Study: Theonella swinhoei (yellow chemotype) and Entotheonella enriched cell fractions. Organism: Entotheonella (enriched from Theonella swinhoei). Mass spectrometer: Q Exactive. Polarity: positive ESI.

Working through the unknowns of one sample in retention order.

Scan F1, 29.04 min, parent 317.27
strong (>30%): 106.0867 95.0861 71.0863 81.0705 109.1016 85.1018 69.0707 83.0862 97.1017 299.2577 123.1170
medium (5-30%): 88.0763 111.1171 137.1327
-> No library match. No formula scored well. Fragments with one fitting formula: 111.1171 C8H15+, 109.1016 C8H13+, 106.0867 C4H12NO2+, 97.1017 C7H13+, 95.0861 C7H11+, 88.0763 C4H10NO+, 85.1018 C6H13+, 83.0862 C6H11+, 81.0705 C6H9+, 71.0863 C5H11+, 69.0707 C5H9+.

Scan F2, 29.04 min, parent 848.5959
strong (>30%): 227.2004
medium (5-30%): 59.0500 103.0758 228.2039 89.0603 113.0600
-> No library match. No formula scored well. Fragments with one fitting formula: 113.0600 C6H9O2+, 103.0758 C5H11O2+, 89.0603 C4H9O2+, 59.0500 C3H7O+.

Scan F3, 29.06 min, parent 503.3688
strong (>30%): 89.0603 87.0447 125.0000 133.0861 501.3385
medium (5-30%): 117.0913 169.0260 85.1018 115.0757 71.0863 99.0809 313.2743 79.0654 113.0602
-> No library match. No formula scored well. Fragments with one fitting formula: 117.0913 C6H13O2+, 115.0757 C6H11O2+, 113.0602 C6H9O2+, 99.0809 C6H11O+, 89.0603 C4H9O2+, 87.0447 C4H7O2+, 85.1018 C6H13+, 71.0863 C5H11+. Possible markers: 89.0603 (polyethylene glycol unit).

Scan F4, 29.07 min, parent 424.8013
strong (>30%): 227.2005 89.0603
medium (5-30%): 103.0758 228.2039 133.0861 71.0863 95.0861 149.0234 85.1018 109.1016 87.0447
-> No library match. No formula scored well. Fragments with one fitting formula: 109.1016 C8H13+, 103.0758 C5H11O2+, 95.0861 C7H11+, 89.0603 C4H9O2+, 87.0447 C4H7O2+, 85.1018 C6H13+, 71.0863 C5H11+. Possible markers: 89.0603 (polyethylene glycol unit).

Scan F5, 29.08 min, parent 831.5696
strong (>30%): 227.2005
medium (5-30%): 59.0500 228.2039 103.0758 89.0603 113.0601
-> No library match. No formula scored well. Fragments with one fitting formula: 113.0601 C6H9O2+, 103.0758 C5H11O2+, 89.0603 C4H9O2+, 59.0500 C3H7O+.

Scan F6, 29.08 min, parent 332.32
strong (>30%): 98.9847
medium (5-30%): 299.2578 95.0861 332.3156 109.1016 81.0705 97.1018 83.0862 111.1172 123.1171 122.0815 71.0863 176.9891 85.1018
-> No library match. No formula scored well. Fragments with one fitting formula: 123.1171 C9H15+, 122.0815 C4H12NO3+, 111.1172 C8H15+, 109.1016 C8H13+, 97.1018 C7H13+, 95.0861 C7H11+, 85.1018 C6H13+, 83.0862 C6H11+, 81.0705 C6H9+, 71.0863 C5H11+.

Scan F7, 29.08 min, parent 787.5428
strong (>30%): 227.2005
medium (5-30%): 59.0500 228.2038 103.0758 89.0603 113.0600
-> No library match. No formula scored well. Fragments with one fitting formula: 113.0600 C6H9O2+, 103.0758 C5H11O2+, 89.0603 C4H9O2+, 59.0500 C3H7O+.

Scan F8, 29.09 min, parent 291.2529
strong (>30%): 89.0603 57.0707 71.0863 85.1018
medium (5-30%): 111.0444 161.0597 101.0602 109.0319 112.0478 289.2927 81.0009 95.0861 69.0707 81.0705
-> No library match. No formula scored well. Fragments with one fitting formula: 89.0603 C4H9O2+, 85.1018 C6H13+, 81.0705 C6H9+, 71.0863 C5H11+, 69.0707 C5H9+. Possible markers: 89.0603 (polyethylene glycol unit).

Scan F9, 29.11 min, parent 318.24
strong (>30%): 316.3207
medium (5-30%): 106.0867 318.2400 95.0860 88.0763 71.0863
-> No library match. No formula scored well. Fragments with one fitting formula: 106.0867 C4H12NO2+, 95.0860 C7H11+, 88.0763 C4H10NO+, 71.0863 C5H11+.

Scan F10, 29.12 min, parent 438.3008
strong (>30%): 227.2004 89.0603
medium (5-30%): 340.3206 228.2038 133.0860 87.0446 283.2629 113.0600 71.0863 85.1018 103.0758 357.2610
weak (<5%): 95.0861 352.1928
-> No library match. No formula scored well. Fragments with one fitting formula: 113.0600 C6H9O2+, 103.0758 C5H11O2+, 89.0603 C4H9O2+, 87.0446 C4H7O2+, 85.1018 C6H13+, 71.0863 C5H11+. Possible markers: 89.0603 (polyethylene glycol unit).

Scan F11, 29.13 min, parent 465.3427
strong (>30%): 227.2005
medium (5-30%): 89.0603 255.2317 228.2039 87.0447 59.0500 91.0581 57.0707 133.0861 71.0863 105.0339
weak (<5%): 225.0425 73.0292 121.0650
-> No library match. No formula scored well. Fragments with one fitting formula: 89.0603 C4H9O2+, 87.0447 C4H7O2+, 71.0863 C5H11+, 59.0500 C3H7O+, 57.0707 C4H9+. Possible markers: 89.0603 (polyethylene glycol unit).

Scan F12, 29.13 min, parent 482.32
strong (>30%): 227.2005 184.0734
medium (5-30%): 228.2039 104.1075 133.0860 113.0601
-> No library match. No formula scored well. Fragments with one fitting formula: 113.0601 C6H9O2+, 104.1075 C5H14NO+. Possible markers: 104.1075 (choline).

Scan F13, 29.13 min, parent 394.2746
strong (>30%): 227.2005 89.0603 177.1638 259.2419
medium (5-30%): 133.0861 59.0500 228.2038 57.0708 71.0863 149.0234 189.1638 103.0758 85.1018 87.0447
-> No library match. No formula scored well. Fragments with one fitting formula: 103.0758 C5H11O2+, 89.0603 C4H9O2+, 87.0447 C4H7O2+, 85.1018 C6H13+, 71.0863 C5H11+, 59.0500 C3H7O+. Possible markers: 89.0603 (polyethylene glycol unit).

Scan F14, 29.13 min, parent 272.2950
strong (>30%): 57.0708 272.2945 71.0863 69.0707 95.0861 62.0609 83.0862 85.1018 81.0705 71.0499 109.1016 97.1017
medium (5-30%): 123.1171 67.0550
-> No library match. No formula scored well. Fragments with one fitting formula: 85.1018 C6H13+, 71.0863 C5H11+, 71.0499 C4H7O+, 69.0707 C5H9+, 67.0550 C5H7+, 62.0609 C2H8NO+.

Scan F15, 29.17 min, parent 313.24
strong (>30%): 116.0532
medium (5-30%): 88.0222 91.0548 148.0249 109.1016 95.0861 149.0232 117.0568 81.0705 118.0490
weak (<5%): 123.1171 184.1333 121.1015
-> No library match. No formula scored well. Fragments with one fitting formula: 109.1016 C8H13+, 95.0861 C7H11+, 91.0548 C7H7+, 81.0705 C6H9+.

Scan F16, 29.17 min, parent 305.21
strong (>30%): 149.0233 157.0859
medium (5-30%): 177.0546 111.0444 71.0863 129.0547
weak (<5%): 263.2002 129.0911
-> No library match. No formula scored well. Fragments with one fitting formula: 111.0444 C6H7O2+, 71.0863 C5H11+.

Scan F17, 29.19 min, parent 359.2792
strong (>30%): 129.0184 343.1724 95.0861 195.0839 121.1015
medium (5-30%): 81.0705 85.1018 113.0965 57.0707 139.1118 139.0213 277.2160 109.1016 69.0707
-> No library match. No formula scored well. Fragments with one fitting formula: 121.1015 C9H13+, 113.0965 C7H13O+, 109.1016 C8H13+, 95.0861 C7H11+, 85.1018 C6H13+, 81.0705 C6H9+, 69.0707 C5H9+, 57.0707 C4H9+.

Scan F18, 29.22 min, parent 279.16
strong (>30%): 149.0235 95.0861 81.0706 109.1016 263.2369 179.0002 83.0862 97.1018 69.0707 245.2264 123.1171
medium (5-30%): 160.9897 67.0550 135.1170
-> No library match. No formula scored well. Fragments with one fitting formula: 135.1170 C10H15+, 123.1171 C9H15+, 109.1016 C8H13+, 97.1018 C7H13+, 95.0861 C7H11+, 83.0862 C6H11+, 81.0706 C6H9+, 69.0707 C5H9+, 67.0550 C5H7+.

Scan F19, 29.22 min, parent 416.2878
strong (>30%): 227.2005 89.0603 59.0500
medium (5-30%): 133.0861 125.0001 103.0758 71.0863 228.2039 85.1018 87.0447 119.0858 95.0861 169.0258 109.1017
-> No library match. No formula scored well. Fragments with one fitting formula: 119.0858 C9H11+, 109.1017 C8H13+, 103.0758 C5H11O2+, 95.0861 C7H11+, 89.0603 C4H9O2+, 87.0447 C4H7O2+, 85.1018 C6H13+, 71.0863 C5H11+, 59.0500 C3H7O+. Possible markers: 89.0603 (polyethylene glycol unit).

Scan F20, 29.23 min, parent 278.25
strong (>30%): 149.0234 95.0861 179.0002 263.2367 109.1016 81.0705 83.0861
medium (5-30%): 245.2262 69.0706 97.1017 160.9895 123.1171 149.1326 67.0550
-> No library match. No formula scored well. Fragments with one fitting formula: 123.1171 C9H15+, 109.1016 C8H13+, 97.1017 C7H13+, 95.0861 C7H11+, 83.0861 C6H11+, 81.0705 C6H9+, 69.0706 C5H9+, 67.0550 C5H7+.

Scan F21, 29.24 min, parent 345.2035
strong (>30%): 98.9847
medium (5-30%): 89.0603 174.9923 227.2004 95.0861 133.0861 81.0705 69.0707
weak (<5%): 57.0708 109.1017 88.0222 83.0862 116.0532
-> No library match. No formula scored well. Fragments with one fitting formula: 95.0861 C7H11+, 89.0603 C4H9O2+, 81.0705 C6H9+, 69.0707 C5H9+. Possible markers: 89.0603 (polyethylene glycol unit).

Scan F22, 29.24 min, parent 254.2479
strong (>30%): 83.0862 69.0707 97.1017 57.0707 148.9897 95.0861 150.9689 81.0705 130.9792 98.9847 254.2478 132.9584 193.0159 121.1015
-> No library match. No formula scored well. Fragments with one fitting formula: 97.1017 C7H13+, 95.0861 C7H11+, 83.0862 C6H11+, 81.0705 C6H9+, 69.0707 C5H9+.

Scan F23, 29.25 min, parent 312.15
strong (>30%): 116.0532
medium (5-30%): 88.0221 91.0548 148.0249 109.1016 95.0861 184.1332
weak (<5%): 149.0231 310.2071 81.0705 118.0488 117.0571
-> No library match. No formula scored well. Fragments with one fitting formula: 109.1016 C8H13+, 95.0861 C7H11+, 91.0548 C7H7+.

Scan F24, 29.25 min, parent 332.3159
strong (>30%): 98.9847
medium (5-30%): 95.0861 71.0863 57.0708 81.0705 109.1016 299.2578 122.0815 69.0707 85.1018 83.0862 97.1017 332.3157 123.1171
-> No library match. No formula scored well. Fragments with one fitting formula: 123.1171 C9H15+, 122.0815 C4H12NO3+, 109.1016 C8H13+, 97.1017 C7H13+, 95.0861 C7H11+, 85.1018 C6H13+, 83.0862 C6H11+, 81.0705 C6H9+, 71.0863 C5H11+, 69.0707 C5H9+.

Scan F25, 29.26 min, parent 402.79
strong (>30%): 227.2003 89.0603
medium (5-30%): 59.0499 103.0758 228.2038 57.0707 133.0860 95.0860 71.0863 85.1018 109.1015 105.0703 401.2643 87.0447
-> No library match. No formula scored well. Fragments with one fitting formula: 109.1015 C8H13+, 105.0703 C8H9+, 103.0758 C5H11O2+, 95.0860 C7H11+, 89.0603 C4H9O2+, 87.0447 C4H7O2+, 85.1018 C6H13+, 71.0863 C5H11+, 59.0499 C3H7O+, 57.0707 C4H9+. Possible markers: 89.0603 (polyethylene glycol unit).

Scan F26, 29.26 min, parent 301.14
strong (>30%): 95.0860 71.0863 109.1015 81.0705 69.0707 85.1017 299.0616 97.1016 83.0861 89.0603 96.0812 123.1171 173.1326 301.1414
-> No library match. No formula scored well. Fragments with one fitting formula: 173.1326 C13H17+, 123.1171 C9H15+, 109.1015 C8H13+, 97.1016 C7H13+, 96.0812 C6H10N+, 95.0860 C7H11+, 89.0603 C4H9O2+, 85.1017 C6H13+, 83.0861 C6H11+, 81.0705 C6H9+, 71.0863 C5H11+, 69.0707 C5H9+. Possible markers: 89.0603 (polyethylene glycol unit).

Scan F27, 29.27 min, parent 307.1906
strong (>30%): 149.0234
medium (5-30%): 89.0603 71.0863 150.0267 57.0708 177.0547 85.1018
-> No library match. No formula scored well. Fragments with one fitting formula: 89.0603 C4H9O2+, 85.1018 C6H13+, 71.0863 C5H11+. Possible markers: 89.0603 (polyethylene glycol unit).

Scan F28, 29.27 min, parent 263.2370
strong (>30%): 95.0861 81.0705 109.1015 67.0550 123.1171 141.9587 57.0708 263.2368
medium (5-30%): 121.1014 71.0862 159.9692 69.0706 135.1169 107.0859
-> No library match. No formula scored well. Fragments with one fitting formula: 135.1169 C10H15+, 123.1171 C9H15+, 121.1014 C9H13+, 109.1015 C8H13+, 107.0859 C8H11+, 95.0861 C7H11+, 81.0705 C6H9+, 71.0862 C5H11+, 69.0706 C5H9+, 67.0550 C5H7+.

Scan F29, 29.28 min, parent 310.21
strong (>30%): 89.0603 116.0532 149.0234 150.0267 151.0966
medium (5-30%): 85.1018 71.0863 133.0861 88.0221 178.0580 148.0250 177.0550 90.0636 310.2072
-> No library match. No formula scored well. Fragments with one fitting formula: 89.0603 C4H9O2+, 85.1018 C6H13+, 71.0863 C5H11+. Possible markers: 89.0603 (polyethylene glycol unit).
